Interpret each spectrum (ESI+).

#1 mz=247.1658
107.062 16
124.085 100 C6H10N3+
125.085 10
134.094 7
136.062 12 C5H6N5+
148.050 7
148.085 28 C8H10N3+ (C4H9N3 lost)
165.112 19 C8H13N4+ (C4H6N2 lost)
182.119 6
189.118 8
Assignment: Ion formula probably C12H19N6+. This scan alone may not settle the call. RT 9.3 min.

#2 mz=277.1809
102.091 7
107.086 6 C8H11+
109.053 5
119.050 14
147.044 100 C9H7O2+
148.046 5
165.053 18 C9H9O3+
169.131 6
189.090 7 C12H13O2+ (C5H12O lost)
203.106 13 C13H15O2+ (C4H10O lost)
204.110 8
230.115 6
233.135 6
235.122 5
259.161 6
275.275 7
Assignment: Likely formula C17H24O3 ([M+H]+, ion C17H25O3+). This scan alone may not settle the call. RT 8.2 min.

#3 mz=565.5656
132.985 4
142.055 3
189.041 4
224.056 3
281.293 17 C18H37N2+
282.278 99 C18H36NO+
283.285 23
299.304 17 C18H39N2O+
300.314 8
305.128 4
309.332 8
310.310 100 C20H40NO+
311.315 13
313.314 3
327.335 17 C20H43N2O+
328.343 11
332.132 3
389.201 3
434.158 4
507.200 4
517.271 4
532.363 3
563.255 4
563.304 3
563.875 4
Assignment: Likely N-[2-(hexadecanoylamino)ethyl]octadecanamide, CCCCCCCCCCCCCCCCCC(=O)NCCNC(=O)CCCCCCCCCCCCCCC or a close isomer (C36H72N2O2, [M+H]+). RT 9.1 min.
Chance of each structure for C36H72N2O2 [M+H]+: N-[2-(hexadecanoylamino)ethyl]octadecanamide, CCCCCCCCCCCCCCCCCC(=O)NCCNC(=O)CCCCCCCCCCCCCCC 71%; something else 29%

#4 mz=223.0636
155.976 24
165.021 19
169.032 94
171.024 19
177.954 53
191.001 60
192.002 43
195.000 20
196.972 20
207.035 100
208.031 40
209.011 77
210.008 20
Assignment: Reads as metal adduct ion. RT 8.6 min.

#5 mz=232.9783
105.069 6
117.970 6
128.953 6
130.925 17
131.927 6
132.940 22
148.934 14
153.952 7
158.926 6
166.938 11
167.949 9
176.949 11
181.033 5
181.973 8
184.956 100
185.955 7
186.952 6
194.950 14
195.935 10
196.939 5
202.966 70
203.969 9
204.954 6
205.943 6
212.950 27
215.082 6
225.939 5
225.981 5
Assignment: Reads as inorganic or metal-containing ion. RT 2.8 min.

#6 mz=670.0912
97.029 5
112.051 5
112.085 5
116.068 6
123.079 6
152.056 100 C5H6N5O+
153.037 9
153.059 10
172.079 9
181.103 8
209.138 5
213.019 5
226.125 5
239.087 5 C8H11N6O3+
241.071 9
252.976 5 C5H7N2O6P2+
262.106 5
296.195 8
310.100 5
342.919 5
486.290 5
540.005 6 C16H12N7O11P2+
622.031 38 C17H18N7O15P2+ (C2H8O lost)
623.030 13
Assignment: [M+H]+ of C19H25N7O16P2; a weak lead is Nc1nc2c(ncn2C2OC(COP(=O)(O)OP(=O)(O)OCC3OC(n4ccc(=O)[nH]c4=O)C(O)C3O)C(O)C2O)c(=O)[nH]1 or something close to it. RT 4.7 min.
Chance of each structure for C19H25N7O16P2 [M+H]+: Nc1nc2c(ncn2C2OC(COP(=O)(O)OP(=O)(O)OCC3OC(n4ccc(=O)[nH]c4=O)C(O)C3O)C(O)C2O)c(=O)[nH]1 22%; Nc1nc2c(ncn2C2OC(CO)C(OP(=O)(O)OCC3OC(n4ccc(=O)[nH]c4=O)C(O)C3OP(=O)(O)O)C2O)c(=O)[nH]1 19%; Nc1nc2c(ncn2C2OC(COP(=O)(OCC3OC(n4ccc(=O)[nH]c4=O)C(O)C3O)OP(=O)(O)O)C(O)C2O)c(=O)[nH]1 13%; Nc1nc2c(ncn2C2OC(COP(=O)(O)O)C(O)C2OP(=O)(O)OCC2OC(n3ccc(=O)[nH]c3=O)C(O)C2O)c(=O)[nH]1 8%; Nc1nc2c(ncn2C2OC(COP(=O)(O)O)C(OP(=O)(O)OCC3OC(n4ccc(=O)[nH]c4=O)C(O)C3O)C2O)c(=O)[nH]1 8%; something else 30%

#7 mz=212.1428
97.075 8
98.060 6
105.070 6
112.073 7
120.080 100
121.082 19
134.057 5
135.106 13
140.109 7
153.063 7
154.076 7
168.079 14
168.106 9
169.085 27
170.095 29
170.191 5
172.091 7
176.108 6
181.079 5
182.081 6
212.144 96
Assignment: Precursor loses C3H6 to 170.095. Small ions: 170.095 C12H12N+, 120.080 C8H10N+. Often a marker: 120.080 (phenylalanine immonium); isomers are possible. Formula candidates: C15H18N+, score 0.14. RT 8.8 min.

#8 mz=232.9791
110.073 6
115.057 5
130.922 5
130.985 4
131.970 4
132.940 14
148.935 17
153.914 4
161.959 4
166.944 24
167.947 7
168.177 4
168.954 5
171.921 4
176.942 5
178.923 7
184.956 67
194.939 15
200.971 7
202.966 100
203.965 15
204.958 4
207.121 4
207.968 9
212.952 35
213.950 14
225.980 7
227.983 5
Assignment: Reads as inorganic or metal-containing ion. RT 2.0 min.

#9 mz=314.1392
101.063 4
174.101 4
210.120 4
212.103 5
230.148 4
231.123 6
265.017 4
268.096 100 C16H14NO3+ (C2H6O lost)
269.099 23
286.108 35
287.102 4
Assignment: Likely Coumarin 314, CCOC(=O)c1cc2cc3c4c(c2oc1=O)CCCN4CCC3 (C18H19NO4, [M+H]+). Likely class: Coumarins and derivatives. This scan alone may not settle the call. RT 7.8 min.
Chance of each structure for C18H19NO4 [M+H]+: Coumarin 314, CCOC(=O)c1cc2cc3c4c(c2oc1=O)CCCN4CCC3 78%; something else 22%

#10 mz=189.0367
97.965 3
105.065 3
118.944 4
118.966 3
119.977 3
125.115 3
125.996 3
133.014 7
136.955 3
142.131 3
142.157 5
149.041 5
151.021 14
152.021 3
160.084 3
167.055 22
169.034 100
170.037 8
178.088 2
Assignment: The ion is C5H10NaO6+. Another ion of the same compound would help confirm this. Some main peaks are unassigned, so the spectrum may be mixed. RT 5.4 min.

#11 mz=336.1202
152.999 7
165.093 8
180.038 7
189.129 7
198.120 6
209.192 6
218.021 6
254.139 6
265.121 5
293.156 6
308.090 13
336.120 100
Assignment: Ion formula probably C18H19NNaO4+. RT 7.8 min.

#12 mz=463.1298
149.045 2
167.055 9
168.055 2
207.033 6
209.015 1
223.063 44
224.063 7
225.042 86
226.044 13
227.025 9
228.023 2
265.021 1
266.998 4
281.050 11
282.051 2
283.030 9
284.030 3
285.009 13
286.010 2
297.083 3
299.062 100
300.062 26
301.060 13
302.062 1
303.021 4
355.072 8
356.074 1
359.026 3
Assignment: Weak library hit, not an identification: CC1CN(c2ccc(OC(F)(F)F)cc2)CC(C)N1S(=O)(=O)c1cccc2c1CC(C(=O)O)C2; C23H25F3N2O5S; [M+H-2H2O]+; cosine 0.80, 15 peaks. RT 9.1 min.

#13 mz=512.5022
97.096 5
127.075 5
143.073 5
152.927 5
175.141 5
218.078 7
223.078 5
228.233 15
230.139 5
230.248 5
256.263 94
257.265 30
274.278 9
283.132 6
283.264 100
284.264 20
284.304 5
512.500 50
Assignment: The ion is C32H66NO3+. This scan alone may not settle the call. RT 9.3 min.

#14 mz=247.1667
124.086 100 C6H10N3+
125.087 25
148.088 26
165.114 16
172.047 5
172.074 6
175.078 6
177.065 7
182.019 6
Assignment: Ion formula probably C12H19N6+. Another ion of the same compound would help confirm this. RT 8.8 min.

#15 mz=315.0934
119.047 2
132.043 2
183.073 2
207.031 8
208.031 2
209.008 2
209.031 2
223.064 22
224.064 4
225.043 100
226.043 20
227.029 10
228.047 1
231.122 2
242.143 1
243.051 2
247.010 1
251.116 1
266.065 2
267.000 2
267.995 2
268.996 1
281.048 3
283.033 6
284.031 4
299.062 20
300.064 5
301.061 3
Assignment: Reads as siloxane background ion. RT 7.9 min.

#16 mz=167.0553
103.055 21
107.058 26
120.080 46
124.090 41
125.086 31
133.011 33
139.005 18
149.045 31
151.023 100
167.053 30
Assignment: Precursor loses H2O to 149.045. RT 5.4 min.

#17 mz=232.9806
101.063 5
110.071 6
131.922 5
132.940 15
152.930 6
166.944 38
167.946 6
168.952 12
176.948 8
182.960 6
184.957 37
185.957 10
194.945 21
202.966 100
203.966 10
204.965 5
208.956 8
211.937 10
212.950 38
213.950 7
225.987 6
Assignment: Reads as inorganic or metal-containing ion. RT 0.8 min.

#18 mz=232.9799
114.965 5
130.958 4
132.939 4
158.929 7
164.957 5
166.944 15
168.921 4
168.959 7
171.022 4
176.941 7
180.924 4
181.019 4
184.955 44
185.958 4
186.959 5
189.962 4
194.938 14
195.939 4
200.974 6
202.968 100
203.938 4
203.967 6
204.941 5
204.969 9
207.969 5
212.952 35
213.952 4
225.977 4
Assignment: Reads as inorganic or metal-containing ion. RT 1.3 min.

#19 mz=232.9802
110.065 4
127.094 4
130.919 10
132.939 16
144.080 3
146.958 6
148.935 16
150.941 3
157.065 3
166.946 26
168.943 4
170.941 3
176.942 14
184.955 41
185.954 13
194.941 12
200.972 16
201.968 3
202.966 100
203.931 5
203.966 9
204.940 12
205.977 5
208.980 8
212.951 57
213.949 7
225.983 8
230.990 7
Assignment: Reads as inorganic or metal-containing ion. RT 3.6 min.

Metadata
MS platform: maXis
Study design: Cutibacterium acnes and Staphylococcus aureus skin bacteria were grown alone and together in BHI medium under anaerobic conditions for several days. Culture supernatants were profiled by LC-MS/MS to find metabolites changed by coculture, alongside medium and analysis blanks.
Run details: run type: blank
Project: C.acnes and S.aureus BHI coculture
Tags: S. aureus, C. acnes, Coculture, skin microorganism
